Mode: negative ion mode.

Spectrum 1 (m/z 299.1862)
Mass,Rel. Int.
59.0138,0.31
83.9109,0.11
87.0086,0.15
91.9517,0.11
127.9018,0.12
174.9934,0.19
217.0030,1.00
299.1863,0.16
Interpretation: Tentative composition C16H27O5-. This ion alone may not settle the call. Much of the strong signal is not assigned to this ion. The spectrum may be mixed. Eluted at 26.7 min. CE 30.

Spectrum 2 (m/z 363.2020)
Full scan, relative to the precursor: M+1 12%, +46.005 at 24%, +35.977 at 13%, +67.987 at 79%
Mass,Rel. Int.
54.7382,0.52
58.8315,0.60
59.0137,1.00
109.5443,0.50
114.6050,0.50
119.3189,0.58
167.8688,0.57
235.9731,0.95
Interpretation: Tentative composition C17H31O8-. Much of the strong signal is not assigned to this ion. Eluted at 26.7 min. CE 30.

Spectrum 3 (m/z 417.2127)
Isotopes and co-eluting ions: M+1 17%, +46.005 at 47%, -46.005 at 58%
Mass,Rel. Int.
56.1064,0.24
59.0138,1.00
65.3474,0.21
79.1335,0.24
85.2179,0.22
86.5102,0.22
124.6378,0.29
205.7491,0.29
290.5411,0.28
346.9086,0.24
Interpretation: Tentative composition C20H33O9-. This scan alone may not settle the call. Much of the strong signal is not assigned to this ion. Eluted at 26.7 min. CE 30.

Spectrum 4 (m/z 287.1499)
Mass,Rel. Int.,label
59.0138,1.00,C2H3O2-
64.3123,0.10,
77.2114,0.12,
87.6978,0.11,
87.8114,0.13,
138.5069,0.11,
168.7695,0.13,
Interpretation: The ion is C14H23O6-. This scan alone may not settle the call. (p = 0.96) The spectrum may be mixed. Eluted at 26.7 min. CE 30.

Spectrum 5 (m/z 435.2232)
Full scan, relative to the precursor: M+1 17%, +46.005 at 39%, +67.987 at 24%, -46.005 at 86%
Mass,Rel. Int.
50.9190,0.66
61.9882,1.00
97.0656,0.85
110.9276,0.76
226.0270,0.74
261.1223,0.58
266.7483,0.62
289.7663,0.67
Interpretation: Tentative composition C20H35O10-. This ion alone may not settle the call. Much of the strong signal is not assigned to this ion. Eluted at 26.7 min. CE 30.

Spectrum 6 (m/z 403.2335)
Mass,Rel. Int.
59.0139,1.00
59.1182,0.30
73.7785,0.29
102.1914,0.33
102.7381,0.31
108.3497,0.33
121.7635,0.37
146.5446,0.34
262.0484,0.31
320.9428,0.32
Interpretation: Tentative composition C20H35O8-. Much of the strong signal is not assigned to this ion. The spectrum may be mixed. Eluted at 26.7 min. CE 30.

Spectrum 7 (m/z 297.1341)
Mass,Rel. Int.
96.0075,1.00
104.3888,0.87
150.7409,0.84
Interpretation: Tentative composition C15H21O6-. This scan alone may not settle the call. The spectrum may be mixed. Eluted at 26.7 min. CE 30.

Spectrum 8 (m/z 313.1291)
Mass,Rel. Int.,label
58.9596,0.20,
59.0137,1.00,C2H3O2-
231.0869,0.24,C10H15O6-
Interpretation: Tentative composition C15H21O7-. (p = 0.64) The spectrum may be mixed. Eluted at 26.7 min. CE 30.

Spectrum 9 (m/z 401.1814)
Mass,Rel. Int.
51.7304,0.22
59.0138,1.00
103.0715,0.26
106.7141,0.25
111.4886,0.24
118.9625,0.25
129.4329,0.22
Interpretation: The ion is C19H29O9-. This scan alone may not settle the call. Much of the strong signal is not assigned to this ion. The spectrum may be mixed. Eluted at 26.7 min. CE 30.

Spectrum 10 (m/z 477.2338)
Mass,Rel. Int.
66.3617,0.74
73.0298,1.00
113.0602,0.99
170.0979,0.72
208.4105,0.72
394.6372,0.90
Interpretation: Tentative composition C22H37O11-. This scan alone may not settle the call. Much of the strong signal is not assigned to this ion. The spectrum may be mixed. Eluted at 26.7 min. CE 30.

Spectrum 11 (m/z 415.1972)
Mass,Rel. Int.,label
59.0137,1.00,C2H3O2-
61.6846,0.21,
84.7327,0.19,
85.2116,0.21,
87.0093,0.29,C3H3O3-
108.2083,0.20,
150.3063,0.18,
265.4928,0.21,
Interpretation: The ion is C20H31O9-. (p = 0.96) The spectrum may be mixed. Eluted at 26.7 min. CE 30.

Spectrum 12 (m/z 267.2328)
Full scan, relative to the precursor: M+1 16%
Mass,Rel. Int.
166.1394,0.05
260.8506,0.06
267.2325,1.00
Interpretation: The ion is C17H31O2-. This scan alone may not settle the call. Eluted at 26.8 min. CE 30.

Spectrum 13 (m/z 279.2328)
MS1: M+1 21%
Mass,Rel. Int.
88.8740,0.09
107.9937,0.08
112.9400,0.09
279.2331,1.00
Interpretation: The ion is C18H31O2-. This scan alone may not settle the call. Eluted at 26.8 min. CE 30.

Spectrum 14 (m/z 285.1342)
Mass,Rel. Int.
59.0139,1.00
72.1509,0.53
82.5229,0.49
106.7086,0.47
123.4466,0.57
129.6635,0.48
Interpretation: The ion is C14H21O6-. This scan alone may not settle the call. The spectrum may be mixed. Eluted at 26.8 min. CE 30.

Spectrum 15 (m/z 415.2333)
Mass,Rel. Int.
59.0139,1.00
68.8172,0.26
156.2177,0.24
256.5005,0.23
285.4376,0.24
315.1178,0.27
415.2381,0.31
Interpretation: The ion is C21H35O8-. This scan alone may not settle the call. The spectrum may be mixed. Eluted at 26.8 min. CE 30.

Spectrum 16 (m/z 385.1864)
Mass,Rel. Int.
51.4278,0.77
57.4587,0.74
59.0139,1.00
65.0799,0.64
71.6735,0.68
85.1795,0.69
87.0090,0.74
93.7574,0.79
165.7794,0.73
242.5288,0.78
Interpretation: Tentative composition C19H29O8-. Much of the strong signal is not assigned to this ion. The spectrum may be mixed. Eluted at 26.8 min. CE 30.

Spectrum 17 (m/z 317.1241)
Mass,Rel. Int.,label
57.0345,0.27,C3H5O-
59.0138,1.00,C2H3O2-
87.0089,0.29,C3H3O3-
99.0452,0.47,C5H7O2-
108.0667,0.13,
113.0608,0.17,C6H9O2-
234.9771,0.23,
235.9746,0.30,
273.6973,0.13,
Interpretation: Tentative composition C14H21O8-. This scan alone may not settle the call. (p = 0.82) The spectrum may be mixed. Eluted at 26.8 min. CE 30.

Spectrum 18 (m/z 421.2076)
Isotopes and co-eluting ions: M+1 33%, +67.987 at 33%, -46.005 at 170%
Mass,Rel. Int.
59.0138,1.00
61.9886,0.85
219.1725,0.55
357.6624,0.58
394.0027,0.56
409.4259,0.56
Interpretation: Tentative composition C19H33O10-. This ion alone may not settle the call. Much of the strong signal is not assigned to this ion. Eluted at 26.8 min. CE 30.

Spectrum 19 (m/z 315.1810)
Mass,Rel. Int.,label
52.5125,0.24,
59.0138,1.00,C2H3O2-
99.3477,0.22,
168.4726,0.22,
315.1829,0.34,C16H27O6- precursor
Interpretation: The ion is C16H27O6-. This scan alone may not settle the call. (p = 0.97) The spectrum may be mixed. Eluted at 26.8 min. CE 30.

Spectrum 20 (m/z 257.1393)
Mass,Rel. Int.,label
57.0345,0.31,C3H5O-
59.0138,0.30,C2H3O2-
73.0292,0.13,C3H5O2-
87.0085,0.49,C3H3O3-
87.0449,0.10,C4H7O2-
97.0658,0.26,C6H9O-
99.0451,0.17,C5H7O2-
111.0453,0.17,C6H7O2-
113.0607,0.11,C6H9O2-
115.0399,0.13,C5H7O3-
127.0766,0.10,C7H11O2-
137.0606,0.27,C8H9O2-
139.0764,0.22,C8H11O2-
153.0921,0.34,C9H13O2-
155.0712,0.36,C8H11O3-
173.0452,0.17,C7H9O5-
195.1026,0.19,C11H15O3-
197.0816,0.18,C10H13O4-
213.1131,0.16,C11H17O4-
239.0937,0.20,
240.8708,0.18,
257.1403,1.00,C13H21O5- precursor
Interpretation: Tentative composition C13H21O5-. (p = 0.84) The spectrum may be mixed. Eluted at 26.8 min. CE 30.

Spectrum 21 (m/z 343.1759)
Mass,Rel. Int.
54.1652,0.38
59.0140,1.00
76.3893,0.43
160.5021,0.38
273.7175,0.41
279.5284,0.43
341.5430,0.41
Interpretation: The ion is C17H27O7-. This scan alone may not settle the call. Much of the strong signal is not assigned to this ion. The spectrum may be mixed. Eluted at 26.8 min. CE 30.

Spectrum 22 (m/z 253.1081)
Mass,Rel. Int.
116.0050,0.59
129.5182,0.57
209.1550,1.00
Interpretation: Tentative composition C13H17O5-. This ion alone may not settle the call. The spectrum may be mixed. Eluted at 26.8 min. CE 30.

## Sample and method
Organism or sample type: Caenorhabditis elegans
Instrument: Thermo Orbitrap ID-X Tribrid
Study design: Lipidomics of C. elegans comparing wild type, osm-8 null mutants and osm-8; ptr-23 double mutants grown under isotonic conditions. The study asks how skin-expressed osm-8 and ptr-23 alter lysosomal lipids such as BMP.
Medium: NGM plates with OP50, 51 mM NaCl
Method: negative mode lipidomics, C18
Time: day 1 adult
Genotype: osm-8(dr170) mutant
Material: whole worms (day 1 adults)
Project: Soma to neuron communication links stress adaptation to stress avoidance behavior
